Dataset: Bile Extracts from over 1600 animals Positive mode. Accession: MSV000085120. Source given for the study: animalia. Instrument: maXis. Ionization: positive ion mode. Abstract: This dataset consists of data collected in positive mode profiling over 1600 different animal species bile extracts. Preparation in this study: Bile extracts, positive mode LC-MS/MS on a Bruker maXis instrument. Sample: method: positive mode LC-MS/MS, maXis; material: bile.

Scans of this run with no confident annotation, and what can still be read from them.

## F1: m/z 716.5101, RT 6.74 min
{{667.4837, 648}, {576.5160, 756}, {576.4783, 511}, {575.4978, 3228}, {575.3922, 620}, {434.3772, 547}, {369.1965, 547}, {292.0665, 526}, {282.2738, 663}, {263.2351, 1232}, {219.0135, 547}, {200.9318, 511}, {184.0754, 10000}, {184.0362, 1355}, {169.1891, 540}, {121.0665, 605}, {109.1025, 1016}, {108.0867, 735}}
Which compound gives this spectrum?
Mass differences fit C2H8NO4P to 575.4978. Small ions: 109.1025 C8H13+.

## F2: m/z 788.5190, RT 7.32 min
{{647.5021, 886} C43H67O4+, {607.4691, 417}, {330.2774, 509} C22H36NO+, {186.0756, 868}, {185.0750, 1021}, {184.0731, 10000}, {164.0046, 1345}, {146.9809, 620}}
What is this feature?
Tentative composition C45H75NO8P+.

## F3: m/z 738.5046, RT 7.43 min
{{695.4782, 1566}, {680.4863, 2676}, {680.4167, 1575}, {601.5229, 7212} C39H69O4+, {599.4947, 5039}, {598.4915, 1868} C35H69NO4P+, {597.4965, 3237} C36H70O4P+, {597.4564, 1582}, {576.5038, 1224}, {575.4920, 3376}, {557.5186, 1958}, {556.5013, 8394}, {313.2706, 3809} C19H37O3+, {263.2370, 1207} C18H31O+, {184.0737, 10000}, {164.0062, 5039}, {146.9790, 4087}, {120.9680, 2039} C2H2O4P+}
Best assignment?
Tentative composition C41H73NO8P+.

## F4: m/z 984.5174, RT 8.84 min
{{848.5539, 660}, {812.5142, 485}, {788.4895, 443}, {783.5801, 573}, {782.5524, 1459}, {781.5405, 3171}, {781.4342, 540}, {780.5502, 10000}, {722.4773, 1177}, {721.4806, 2834}, {598.4919, 1311} C40H65NNaO+, {597.4888, 1011}, {597.4455, 1127}, {420.8961, 434}, {336.9378, 596}, {167.9893, 443} C4H3NNaO5+, {146.9814, 2091}, {146.9632, 803}}
Which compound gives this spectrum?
Tentative composition C47H79NNaO19+. Another ion of the same compound would help confirm this.

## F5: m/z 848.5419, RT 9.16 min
{{788.5174, 1376} C43H76NNaO8P+, {782.5496, 2000}, {781.5499, 4187}, {781.4849, 1611}, {780.5472, 10000}, {722.4787, 3027}, {721.4706, 7046}, {721.4061, 1504} C37H63NaO10P+, {598.4885, 3994}, {597.4835, 7656}, {597.4310, 1744}, {575.5159, 1819}, {575.4897, 1335}, {226.9482, 3000}, {200.9496, 1255}, {184.0726, 1704}, {158.9622, 1591}, {146.9800, 9736} C2H5NaO4P+}
Best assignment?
Tentative composition C45H80NNaO10P+. Another ion of the same compound would help confirm this.

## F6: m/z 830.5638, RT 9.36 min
{{773.5253, 1698}, {772.4948, 1285} C42H72NNaO8P+, {771.4953, 1819} C43H73NaO8P+, {649.4625, 881}, {648.4990, 1544}, {647.5045, 3403}, {626.5138, 865}, {625.5109, 1156}, {560.4843, 1763}, {430.9033, 1019}, {294.9473, 1553}, {294.8947, 930}, {226.9465, 10000}, {218.9194, 1447}, {216.9220, 3896}, {184.0654, 1625}, {158.9619, 2505}, {146.9813, 4705} C2H5NaO4P+}
Which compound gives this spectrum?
Tentative composition C46H82NNaO8P+.

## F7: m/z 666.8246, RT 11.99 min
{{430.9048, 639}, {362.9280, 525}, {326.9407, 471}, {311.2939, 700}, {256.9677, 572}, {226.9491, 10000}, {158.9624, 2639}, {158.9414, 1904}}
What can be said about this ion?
Likely inorganic or metal-containing ion.
